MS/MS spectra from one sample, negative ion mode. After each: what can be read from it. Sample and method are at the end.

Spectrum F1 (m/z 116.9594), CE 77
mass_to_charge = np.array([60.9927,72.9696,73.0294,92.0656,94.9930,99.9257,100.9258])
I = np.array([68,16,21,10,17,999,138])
Likely inorganic or metal-containing ion. Confidence 0.80. The spectrum may be mixed. It comes off at 1650 s.

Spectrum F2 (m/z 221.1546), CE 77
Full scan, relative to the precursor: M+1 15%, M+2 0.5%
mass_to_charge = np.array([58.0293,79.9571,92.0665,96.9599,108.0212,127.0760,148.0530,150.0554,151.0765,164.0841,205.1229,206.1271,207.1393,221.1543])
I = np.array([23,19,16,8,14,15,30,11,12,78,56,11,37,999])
assignment = ["","","","","C6H4O2-•","C7H11O2- (loss of C7H10)","","","C9H11O2- (loss of C5H10)","C10H12O2-•","C13H17O2- (loss of CH4)","","C13H19O2- (loss of CH2)","precursor"]
[M-H]- of C14H22O2; best candidate, uncertain: 2,5-Di-tert-butylhydroquinone, CC(C)(C)c1cc(O)c(C(C)(C)C)cc1O. Confidence 0.65. It comes off at 1650 s.
Ranked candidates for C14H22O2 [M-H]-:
  2,5-Di-tert-butylhydroquinone, CC(C)(C)c1cc(O)c(C(C)(C)C)cc1O, p=0.65
  2,6-Di-tert-butylhydroquinone, CC(C)(C)c1cc(O)cc(C(C)(C)C)c1O, p=0.06
  not listed, p=0.29

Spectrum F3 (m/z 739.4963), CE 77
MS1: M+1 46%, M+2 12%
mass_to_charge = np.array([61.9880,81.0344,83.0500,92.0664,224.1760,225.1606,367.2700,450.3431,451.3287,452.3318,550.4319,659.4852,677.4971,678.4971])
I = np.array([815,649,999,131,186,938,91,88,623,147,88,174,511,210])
Small ions: 83.0500 C5H7O-, 81.0344 C5H5O-. Formula: undetermined. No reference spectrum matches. It comes off at 1651 s.

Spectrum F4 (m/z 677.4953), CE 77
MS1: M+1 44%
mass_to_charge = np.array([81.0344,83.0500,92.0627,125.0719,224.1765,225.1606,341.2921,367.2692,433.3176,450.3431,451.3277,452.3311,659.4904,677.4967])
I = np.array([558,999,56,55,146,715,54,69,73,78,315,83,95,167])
assignment = ["C5H5O-","C5H7O-","","C6H9N2O-","C12H22N3O-","C12H21N2O2-","C18H37N4O2-","","C24H41N4O3-","C24H44N5O3-","C24H43N4O4-","","","precursor"]
Best ion formula, uncertain: C36H65N6O6-. Confidence 0.81. It comes off at 1651 s.

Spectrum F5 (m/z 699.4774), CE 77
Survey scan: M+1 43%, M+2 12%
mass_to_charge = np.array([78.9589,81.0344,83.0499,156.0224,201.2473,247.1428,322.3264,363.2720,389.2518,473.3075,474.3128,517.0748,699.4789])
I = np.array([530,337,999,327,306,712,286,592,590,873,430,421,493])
assignment = ["","C5H5O-","C5H7O-","","","C12H20N2NaO2-","","C15H35N6O4-","","","","","precursor"]
[M+Na-2H]- of C36H66N6O6; best candidate, uncertain: O=C1CCCCC(=O)NCCCCCCNC(=O)CCCCC(=O)NCCCCCCNC(=O)CCCCC(=O)NCCCCCCN1. Another ion of the same compound would help confirm this. Confidence 0.63. It comes off at 1652 s.

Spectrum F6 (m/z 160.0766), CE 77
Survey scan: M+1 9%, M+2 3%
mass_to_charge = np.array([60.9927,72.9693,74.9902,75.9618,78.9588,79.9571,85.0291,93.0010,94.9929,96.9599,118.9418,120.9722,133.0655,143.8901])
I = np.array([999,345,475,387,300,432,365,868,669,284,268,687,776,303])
Losses from the precursor: HCN to 133.0655. Formula: undetermined. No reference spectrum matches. It comes off at 1653 s.

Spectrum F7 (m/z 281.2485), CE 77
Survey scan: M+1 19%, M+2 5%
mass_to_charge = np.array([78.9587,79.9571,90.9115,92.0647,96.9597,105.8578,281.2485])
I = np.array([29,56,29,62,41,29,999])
The ion is C18H33O2-. It comes off at 1654 s.

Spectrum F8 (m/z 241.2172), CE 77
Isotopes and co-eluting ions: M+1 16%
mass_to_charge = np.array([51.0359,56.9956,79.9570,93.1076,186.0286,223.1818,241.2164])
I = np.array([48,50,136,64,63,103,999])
Best ion formula, uncertain: C15H29O2-. It comes off at 1654 s.

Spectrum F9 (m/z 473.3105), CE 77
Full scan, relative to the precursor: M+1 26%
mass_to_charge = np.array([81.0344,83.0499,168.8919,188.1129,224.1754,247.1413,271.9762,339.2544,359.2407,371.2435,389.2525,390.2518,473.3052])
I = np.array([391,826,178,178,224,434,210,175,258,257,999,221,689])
Small ions: 83.0499 C5H7O-, 81.0344 C5H5O-. Formula: undetermined. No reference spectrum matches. It comes off at 1655 s.

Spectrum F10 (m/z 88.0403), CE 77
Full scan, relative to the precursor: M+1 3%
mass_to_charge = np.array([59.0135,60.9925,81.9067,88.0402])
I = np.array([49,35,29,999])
C3H6NO2-; most likely C3H7NO2 as [M-H]-. No structure assigned. It comes off at 1656 s.

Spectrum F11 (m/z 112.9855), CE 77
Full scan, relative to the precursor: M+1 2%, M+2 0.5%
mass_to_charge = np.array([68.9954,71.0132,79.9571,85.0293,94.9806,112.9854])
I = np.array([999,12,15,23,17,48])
assignment = ["CF3- (loss of CO2)","","","","","precursor"]
[M-H]- of C2HF3O2; best candidate, uncertain: Trifluoroacetic acid, O=C(O)C(F)(F)F. Likely class: Carboxylic acids and derivatives. Confidence 0.53. It comes off at 1662 s.
Ranked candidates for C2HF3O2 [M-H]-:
  Trifluoroacetic acid, O=C(O)C(F)(F)F, p=0.53
  not listed, p=0.47

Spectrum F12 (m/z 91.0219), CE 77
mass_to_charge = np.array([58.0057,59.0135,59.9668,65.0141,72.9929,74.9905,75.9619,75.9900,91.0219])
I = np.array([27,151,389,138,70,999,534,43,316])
Formula: undetermined. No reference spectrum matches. The spectrum may be mixed. It comes off at 1665 s.

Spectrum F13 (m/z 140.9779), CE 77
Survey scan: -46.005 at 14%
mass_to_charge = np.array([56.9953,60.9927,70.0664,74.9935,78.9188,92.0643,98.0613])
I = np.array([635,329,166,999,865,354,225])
Formula: undetermined. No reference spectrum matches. It comes off at 1665 s.

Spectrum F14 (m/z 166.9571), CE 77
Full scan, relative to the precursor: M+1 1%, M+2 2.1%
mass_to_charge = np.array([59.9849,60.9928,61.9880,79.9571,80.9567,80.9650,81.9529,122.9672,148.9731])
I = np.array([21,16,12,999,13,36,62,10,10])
Likely inorganic or metal-containing ion. Confidence 0.80. It comes off at 1668 s.

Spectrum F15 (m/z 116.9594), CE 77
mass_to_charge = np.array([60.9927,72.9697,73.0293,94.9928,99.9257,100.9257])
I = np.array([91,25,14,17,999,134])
Likely inorganic or metal-containing ion. Confidence 0.80. The spectrum may be mixed. It comes off at 1670 s.

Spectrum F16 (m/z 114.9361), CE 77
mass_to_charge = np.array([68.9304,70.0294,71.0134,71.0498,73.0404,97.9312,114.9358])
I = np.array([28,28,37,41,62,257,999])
Formula: undetermined. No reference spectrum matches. The spectrum may be mixed. It comes off at 1671 s.

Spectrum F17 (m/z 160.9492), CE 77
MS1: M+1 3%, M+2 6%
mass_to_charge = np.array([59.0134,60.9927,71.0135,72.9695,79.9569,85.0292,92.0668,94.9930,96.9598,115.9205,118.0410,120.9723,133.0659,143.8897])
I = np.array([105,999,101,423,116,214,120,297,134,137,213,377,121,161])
Formula: undetermined. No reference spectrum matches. It comes off at 1674 s.

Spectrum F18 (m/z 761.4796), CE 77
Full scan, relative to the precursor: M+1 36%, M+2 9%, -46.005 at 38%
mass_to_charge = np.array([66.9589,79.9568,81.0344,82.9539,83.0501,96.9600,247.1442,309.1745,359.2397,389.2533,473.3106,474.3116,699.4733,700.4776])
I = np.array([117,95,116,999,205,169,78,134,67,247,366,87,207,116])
Small ions: 83.0501 C5H7O-, 81.0344 C5H5O-. Formula: undetermined. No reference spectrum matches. It comes off at 1676 s.

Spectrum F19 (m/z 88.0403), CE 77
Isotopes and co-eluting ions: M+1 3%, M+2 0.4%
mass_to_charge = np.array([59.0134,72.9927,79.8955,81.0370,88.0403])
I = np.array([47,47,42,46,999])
C3H6NO2-; most likely C3H7NO2 as [M-H]-. No structure assigned. It comes off at 1676 s.

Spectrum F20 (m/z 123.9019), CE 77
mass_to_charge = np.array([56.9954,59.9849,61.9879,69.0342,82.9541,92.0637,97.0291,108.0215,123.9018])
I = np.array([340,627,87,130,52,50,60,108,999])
Formula: undetermined. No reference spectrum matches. The spectrum may be mixed. It comes off at 1677 s.

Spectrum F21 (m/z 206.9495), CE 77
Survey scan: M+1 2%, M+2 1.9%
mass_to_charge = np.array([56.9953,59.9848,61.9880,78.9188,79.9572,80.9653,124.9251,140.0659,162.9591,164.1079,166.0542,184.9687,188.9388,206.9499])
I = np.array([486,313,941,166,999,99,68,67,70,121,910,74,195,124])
Losses from the precursor: H2O to 188.9388. Formula: undetermined. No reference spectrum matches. It comes off at 1677 s.

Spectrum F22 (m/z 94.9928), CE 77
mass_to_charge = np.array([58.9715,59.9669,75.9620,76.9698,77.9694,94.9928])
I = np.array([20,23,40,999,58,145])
Likely inorganic or metal-containing ion. Confidence 0.80. The spectrum may be mixed. It comes off at 1679 s.

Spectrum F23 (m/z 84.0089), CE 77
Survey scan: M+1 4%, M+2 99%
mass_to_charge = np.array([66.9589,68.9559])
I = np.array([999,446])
Best ion formula, uncertain: C3H2NO2-. It comes off at 1680 s.

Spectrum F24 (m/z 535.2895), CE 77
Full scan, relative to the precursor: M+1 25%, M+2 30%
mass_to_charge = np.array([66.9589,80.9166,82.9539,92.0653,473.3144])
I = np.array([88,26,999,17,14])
Candidate ion formulas, none certain: C24H44ClN4O7-, score 0.10. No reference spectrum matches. It comes off at 1681 s.

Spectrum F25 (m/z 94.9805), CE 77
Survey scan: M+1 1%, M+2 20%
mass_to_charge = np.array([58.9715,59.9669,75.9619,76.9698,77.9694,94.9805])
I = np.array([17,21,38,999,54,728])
Likely inorganic or metal-containing ion. This scan alone may not settle the call. Confidence 0.78. It comes off at 1682 s.

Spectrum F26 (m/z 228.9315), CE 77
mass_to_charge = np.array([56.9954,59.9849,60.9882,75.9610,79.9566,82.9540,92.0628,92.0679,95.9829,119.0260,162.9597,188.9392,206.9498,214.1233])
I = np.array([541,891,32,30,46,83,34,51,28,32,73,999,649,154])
Likely inorganic or metal-containing ion. Confidence 0.80. The spectrum may be mixed. It comes off at 1683 s.

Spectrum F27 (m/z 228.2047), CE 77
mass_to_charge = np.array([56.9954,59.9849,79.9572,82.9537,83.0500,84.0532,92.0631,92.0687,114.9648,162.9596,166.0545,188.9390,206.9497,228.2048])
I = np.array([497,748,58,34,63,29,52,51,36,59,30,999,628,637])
The ion is C14H27O2-. What was isolated is the M+1 isotope of that ion. The spectrum may be mixed. It comes off at 1684 s.

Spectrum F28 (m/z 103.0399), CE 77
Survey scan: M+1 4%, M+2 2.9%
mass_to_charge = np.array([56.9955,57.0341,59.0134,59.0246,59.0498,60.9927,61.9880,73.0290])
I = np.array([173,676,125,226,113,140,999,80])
The ion is C4H7O3-. Much of the strong signal is not assigned to this ion. It comes off at 1685 s.

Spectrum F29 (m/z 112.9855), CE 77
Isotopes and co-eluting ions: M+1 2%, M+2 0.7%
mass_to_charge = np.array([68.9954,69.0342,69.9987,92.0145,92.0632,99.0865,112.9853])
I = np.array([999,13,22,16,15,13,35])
assignment = ["CF3- (loss of CO2)","","","","","","precursor"]
[M-H]- of C2HF3O2; best candidate, uncertain: Trifluoroacetic acid, O=C(O)C(F)(F)F. Confidence 0.57. It comes off at 1686 s.
Ranked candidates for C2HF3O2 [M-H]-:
  Trifluoroacetic acid, O=C(O)C(F)(F)F, p=0.57
  2,2-difluoro-2-hydroxyacetyl fluoride, O=C(F)C(O)(F)F, p=0.11
  3,3,4-trifluorodioxetane, FC1OOC1(F)F, p=0.04
  not listed, p=0.28

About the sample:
Species named by the depositors: Mus musculus
Instrument: Thermo Q Exactive Orbitrap
Sample metadata: material: Feces; chromatography: HILIC; Merck SeQuant ZIC-pHILIC (150 x 2.1mm,5um)
Dataset: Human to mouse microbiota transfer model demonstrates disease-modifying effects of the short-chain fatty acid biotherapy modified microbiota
